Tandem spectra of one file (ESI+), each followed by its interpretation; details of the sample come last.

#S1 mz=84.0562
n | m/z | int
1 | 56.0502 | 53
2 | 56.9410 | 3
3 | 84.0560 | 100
Tentative composition C3H6N3+. A better scan would help confirm this. Retention 8.4 min.

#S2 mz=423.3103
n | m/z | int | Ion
1 | 57.0706 | 22 | C4H9+
2 | 71.0862 | 8 | C5H11+
3 | 83.0498 | 3 | 
4 | 111.0444 | 13 | C6H7O2+
5 | 125.0597 | 3 | 
6 | 153.0542 | 16 | C8H9O3+
7 | 181.0497 | 8 | C9H9O4+
8 | 191.1069 | 14 | C12H15O2+
9 | 209.1170 | 100 | C12H17O3+
10 | 237.1118 | 96 | C13H17O4+
11 | 255.1222 | 21 | C13H19O5+
12 | 293.1740 | 20 | C17H25O4+
13 | 311.1845 | 8 | C17H27O5+
14 | 367.2459 | 8 | 
Ion C25H43O5+, likely [M+H]+ of C25H42O5; structure open. Retention 8.4 min.

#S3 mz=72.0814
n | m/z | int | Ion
1 | 51.7343 | 1 | 
2 | 52.4312 | 1 | 
3 | 53.0392 | 2 | 
4 | 53.8078 | 1 | 
5 | 55.0185 | 3 | 
6 | 55.0549 | 35 | C4H7+ (loss of NH3)
7 | 57.0581 | 9 | 
8 | 64.2937 | 1 | 
9 | 69.5254 | 1 | 
10 | 72.0814 | 100 | C4H10N+ precursor
Tentative composition C4H10N+. Retention 8.4 min.

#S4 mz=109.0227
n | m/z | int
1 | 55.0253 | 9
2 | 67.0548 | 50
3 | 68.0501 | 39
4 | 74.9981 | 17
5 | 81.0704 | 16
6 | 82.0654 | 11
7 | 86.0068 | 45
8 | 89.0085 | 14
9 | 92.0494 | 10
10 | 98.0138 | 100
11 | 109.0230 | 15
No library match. Formula: undetermined. Retention 8.4 min.

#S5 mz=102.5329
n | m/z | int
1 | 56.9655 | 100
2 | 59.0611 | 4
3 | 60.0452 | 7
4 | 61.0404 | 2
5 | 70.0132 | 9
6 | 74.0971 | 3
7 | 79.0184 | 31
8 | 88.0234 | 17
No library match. Formula: undetermined. Retention 8.5 min.

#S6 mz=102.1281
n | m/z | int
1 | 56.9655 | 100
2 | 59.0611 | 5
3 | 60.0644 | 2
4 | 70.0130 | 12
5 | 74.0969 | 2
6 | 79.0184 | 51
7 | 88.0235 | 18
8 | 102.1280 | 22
Tentative composition C6H16N+. This spectrum alone may not be enough to confirm it. Much of the strong signal is not assigned to this ion. Retention 8.5 min.

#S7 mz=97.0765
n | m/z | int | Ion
1 | 55.0550 | 2 | C4H7+ (loss of CH2N2)
2 | 56.0502 | 12 | C3H6N+ (loss of C2H3N)
3 | 69.0453 | 2 | C3H5N2+ (loss of C2H4)
4 | 70.0296 | 1 | 
5 | 70.0655 | 1 | C4H8N+ (loss of HCN)
6 | 97.0764 | 100 | C5H9N2+ precursor
Tentative composition C5H9N2+. Retention 8.5 min.

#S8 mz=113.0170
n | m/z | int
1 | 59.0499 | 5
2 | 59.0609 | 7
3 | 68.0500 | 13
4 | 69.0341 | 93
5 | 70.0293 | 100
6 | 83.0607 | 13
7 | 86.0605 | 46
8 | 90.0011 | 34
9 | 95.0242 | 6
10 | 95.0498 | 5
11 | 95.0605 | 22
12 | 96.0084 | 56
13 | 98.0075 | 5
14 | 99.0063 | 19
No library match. Formula: undetermined. Retention 8.5 min.

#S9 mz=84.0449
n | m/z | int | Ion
1 | 56.0502 | 27 | C3H6N+ (loss of CO)
2 | 57.0536 | 2 | 
3 | 62.0588 | 2 | 
4 | 84.0449 | 100 | C4H6NO+ precursor
Ion formula C4H6NO+; adduct and structure open. A better scan would help confirm this. Retention 8.5 min.

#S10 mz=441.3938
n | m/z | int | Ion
1 | 55.0551 | 33 | C4H7+
2 | 57.0343 | 9 | C3H5O+
3 | 57.0706 | 34 | C4H9+
4 | 67.0549 | 8 | C5H7+
5 | 69.0704 | 38 | C5H9+
6 | 71.0861 | 20 | C5H11+
7 | 81.0704 | 20 | C6H9+
8 | 83.0860 | 21 | C6H11+
9 | 85.1016 | 18 | C6H13+
10 | 93.0703 | 7 | C7H9+
11 | 95.0858 | 17 | C7H11+
12 | 97.1017 | 7 | C7H13+
13 | 423.3826 | 19 | C27H51O3+ (loss of H2O)
14 | 441.3923 | 100 | C27H53O4+ precursor
A weak lead: MG 24:1, C27H52O4, [M+H]+. Retention 8.5 min.

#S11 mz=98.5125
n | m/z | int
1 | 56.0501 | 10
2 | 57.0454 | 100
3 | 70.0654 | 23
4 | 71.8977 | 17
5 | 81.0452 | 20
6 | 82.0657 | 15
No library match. Formula: undetermined. Retention 8.6 min.

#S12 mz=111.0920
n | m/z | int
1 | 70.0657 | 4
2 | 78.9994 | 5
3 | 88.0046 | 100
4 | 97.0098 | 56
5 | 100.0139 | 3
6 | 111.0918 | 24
Ion formula C6H11N2+; adduct and structure open. A better scan would help confirm this. Much of the strong signal is not assigned to this ion. Retention 8.6 min.

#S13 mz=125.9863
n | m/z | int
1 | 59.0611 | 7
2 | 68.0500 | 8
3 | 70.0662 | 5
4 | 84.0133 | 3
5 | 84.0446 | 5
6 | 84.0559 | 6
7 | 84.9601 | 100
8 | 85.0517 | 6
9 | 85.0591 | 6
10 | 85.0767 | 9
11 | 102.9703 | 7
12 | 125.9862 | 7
Likely inorganic or metal-containing ion. A better scan would help confirm this. Retention 8.6 min.

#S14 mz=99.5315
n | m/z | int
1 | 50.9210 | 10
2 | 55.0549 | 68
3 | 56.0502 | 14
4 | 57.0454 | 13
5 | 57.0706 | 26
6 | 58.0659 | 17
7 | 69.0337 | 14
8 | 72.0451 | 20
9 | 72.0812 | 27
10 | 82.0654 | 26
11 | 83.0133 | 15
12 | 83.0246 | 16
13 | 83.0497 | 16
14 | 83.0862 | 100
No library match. Formula: undetermined. Retention 8.6 min.

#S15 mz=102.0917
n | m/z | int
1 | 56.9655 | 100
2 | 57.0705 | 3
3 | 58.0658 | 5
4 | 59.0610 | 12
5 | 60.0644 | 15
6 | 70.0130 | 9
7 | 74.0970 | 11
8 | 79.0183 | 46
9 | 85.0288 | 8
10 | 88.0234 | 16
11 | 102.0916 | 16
Tentative composition C5H12NO+. May be an in-source fragment. Much of the strong signal is not assigned to this ion. Retention 8.7 min.

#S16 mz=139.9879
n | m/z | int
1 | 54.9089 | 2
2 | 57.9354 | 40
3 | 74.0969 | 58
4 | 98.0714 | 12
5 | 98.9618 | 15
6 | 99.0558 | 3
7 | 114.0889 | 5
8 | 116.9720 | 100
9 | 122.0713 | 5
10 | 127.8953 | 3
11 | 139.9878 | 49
Likely inorganic or metal-containing ion. A better scan would help confirm this. Retention 8.7 min.

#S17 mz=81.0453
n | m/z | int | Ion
1 | 54.0346 | 79 | C3H4N+ (loss of HCN)
2 | 79.0546 | 27 | 
3 | 81.0452 | 100 | C4H5N2+ precursor
Ion C4H5N2+, likely [M+H]+ of C4H4N2; structure open. Retention 8.7 min.
Candidates for C4H4N2 [M+H]+, with the chance of each: Pyrazine, c1cnccn1, p=0.22; Pyrimidine, c1cncnc1, p=0.16; Pyridazine, c1ccnnc1, p=0.05; not listed, p=0.57

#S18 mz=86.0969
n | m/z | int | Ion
1 | 52.0186 | 2 | 
2 | 57.0583 | 3 | 
3 | 58.0658 | 16 | C3H8N+ (loss of C2H4)
4 | 69.0340 | 5 | 
5 | 69.0705 | 19 | C5H9+ (loss of NH3)
6 | 86.0968 | 100 | C5H12N+ precursor
Ion C5H12N+, likely [M+H]+ of C5H11N; structure open. Retention 8.8 min.
Candidates for C5H11N [M+H]+, with the chance of each: Piperidine, C1CCNCC1, p=0.40; 3-methylbutan-1-imine, CC(C)CC=N, p=0.10; 2-methylbutan-1-imine, CCC(C)C=N, p=0.04; not listed, p=0.46

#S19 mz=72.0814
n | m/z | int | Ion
1 | 55.0188 | 2 | 
2 | 55.0550 | 36 | C4H7+ (loss of NH3)
3 | 55.9313 | 1 | 
4 | 57.0580 | 12 | 
5 | 72.0813 | 100 | C4H10N+ precursor
Tentative composition C4H10N+. Retention 8.8 min.

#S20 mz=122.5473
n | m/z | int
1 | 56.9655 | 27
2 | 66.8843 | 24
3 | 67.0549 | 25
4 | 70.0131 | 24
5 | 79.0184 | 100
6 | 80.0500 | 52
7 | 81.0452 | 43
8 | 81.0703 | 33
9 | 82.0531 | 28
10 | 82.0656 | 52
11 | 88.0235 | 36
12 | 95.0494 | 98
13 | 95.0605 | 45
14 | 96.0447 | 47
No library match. Formula: undetermined. Retention 8.8 min.

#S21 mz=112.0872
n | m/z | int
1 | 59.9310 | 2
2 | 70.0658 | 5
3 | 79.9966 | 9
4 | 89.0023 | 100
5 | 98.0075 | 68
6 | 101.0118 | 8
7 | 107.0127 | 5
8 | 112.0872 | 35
Ion C5H10N3+, likely [M+H]+ of C5H9N3; structure open. Much of the strong signal is not assigned to this ion. Retention 8.8 min.

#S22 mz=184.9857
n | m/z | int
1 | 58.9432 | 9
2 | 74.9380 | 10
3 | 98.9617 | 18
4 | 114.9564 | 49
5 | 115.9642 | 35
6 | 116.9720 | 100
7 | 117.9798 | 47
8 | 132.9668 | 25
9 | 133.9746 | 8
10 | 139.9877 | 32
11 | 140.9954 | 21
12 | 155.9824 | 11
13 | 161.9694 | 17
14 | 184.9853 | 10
Likely inorganic or metal-containing ion. Retention 8.8 min.

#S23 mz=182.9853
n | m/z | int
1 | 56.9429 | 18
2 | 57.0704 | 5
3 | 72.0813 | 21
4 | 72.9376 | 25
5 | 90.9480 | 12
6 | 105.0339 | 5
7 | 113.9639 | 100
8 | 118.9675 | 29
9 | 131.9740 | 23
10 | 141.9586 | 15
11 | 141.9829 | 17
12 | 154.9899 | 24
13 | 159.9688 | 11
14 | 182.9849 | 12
Likely inorganic or metal-containing ion. Retention 8.9 min.

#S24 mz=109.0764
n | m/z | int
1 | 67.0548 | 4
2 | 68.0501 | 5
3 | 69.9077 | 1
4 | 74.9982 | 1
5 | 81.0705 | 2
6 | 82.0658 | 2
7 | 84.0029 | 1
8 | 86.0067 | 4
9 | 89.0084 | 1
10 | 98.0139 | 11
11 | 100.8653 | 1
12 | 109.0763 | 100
Ion formula C6H9N2+; adduct and structure open. Retention 8.9 min.

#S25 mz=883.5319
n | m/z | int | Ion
1 | 83.0497 | 2 | 
2 | 163.1115 | 15 | C11H15O+
3 | 203.1429 | 11 | C14H19O+
4 | 219.1742 | 59 | C15H23O+
5 | 575.3312 | 2 | 
6 | 605.3469 | 2 | 
7 | 883.5309 | 100 | C52H76NaO10+ precursor
Tentative composition C52H76NaO10+. This ion alone may not settle the call. Retention 8.9 min.

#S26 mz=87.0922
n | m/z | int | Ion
1 | 59.0610 | 10 | C2H7N2+ (loss of C2H4)
2 | 60.0450 | 2 | 
3 | 70.0657 | 53 | C4H8N+ (loss of NH3)
4 | 87.0921 | 100 | C4H11N2+ precursor
[M+H]+ of C4H10N2; best candidate, uncertain: Piperazine, C1CNCCN1. Retention 8.9 min.
Candidates for C4H10N2 [M+H]+, with the chance of each: Piperazine, C1CNCCN1, p=0.69; pyrrolidin-3-amine, NC1CCNC1, p=0.04; not listed, p=0.27

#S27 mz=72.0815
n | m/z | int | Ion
1 | 55.0186 | 2 | 
2 | 55.0550 | 44 | C4H7+ (loss of NH3)
3 | 57.0581 | 11 | 
4 | 68.5778 | 1 | 
5 | 72.0813 | 100 | C4H10N+ precursor
Tentative composition C4H10N+. Retention 9.0 min.

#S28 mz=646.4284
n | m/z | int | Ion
1 | 93.0702 | 2 | C7H9+
2 | 121.1010 | 14 | C9H13+
3 | 176.1429 | 8 | C12H18N+
4 | 188.1430 | 3 | C13H18N+
5 | 189.1268 | 7 | 
6 | 207.1382 | 13 | C13H19O2+
7 | 234.1484 | 22 | 
8 | 262.1433 | 8 | 
9 | 280.1533 | 10 | 
10 | 302.1364 | 3 | C15H21NNaO4+
11 | 362.1570 | 11 | C17H25NNaO6+
12 | 474.2796 | 8 | 
13 | 586.4058 | 5 | C33H57NNaO6+ (loss of C2H4O2)
14 | 646.4272 | 100 | C35H61NNaO8+ precursor
Tentative composition C35H61NNaO8+. A better scan would help confirm this. Retention 9.0 min.

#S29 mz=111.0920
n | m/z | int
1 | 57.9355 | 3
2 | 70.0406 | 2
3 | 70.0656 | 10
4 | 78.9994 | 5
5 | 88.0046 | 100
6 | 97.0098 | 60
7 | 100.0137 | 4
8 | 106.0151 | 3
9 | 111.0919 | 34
Ion formula C6H11N2+; adduct and structure open. A better scan would help confirm this. Much of the strong signal is not assigned to this ion. Retention 9.0 min.

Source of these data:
Mass spectrometer: Q Exactive Plus
Setting: city: Palm Bay
Material: backyard soil
Extract: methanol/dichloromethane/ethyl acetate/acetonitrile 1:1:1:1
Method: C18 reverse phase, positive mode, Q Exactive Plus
State: FL
Project: Universtiy of Oklahoma USA soils 2019
